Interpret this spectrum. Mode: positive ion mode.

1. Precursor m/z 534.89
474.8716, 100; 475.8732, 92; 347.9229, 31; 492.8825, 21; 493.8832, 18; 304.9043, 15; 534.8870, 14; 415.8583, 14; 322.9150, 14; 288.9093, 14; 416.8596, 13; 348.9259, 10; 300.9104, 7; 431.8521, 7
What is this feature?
Reads as inorganic or metal-containing ion. Eluted at 15 s.

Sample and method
Instrument: LTQ Velos ETD
Method: LC-MS/MS lipidomics positive mode
Run type: blank
Dataset: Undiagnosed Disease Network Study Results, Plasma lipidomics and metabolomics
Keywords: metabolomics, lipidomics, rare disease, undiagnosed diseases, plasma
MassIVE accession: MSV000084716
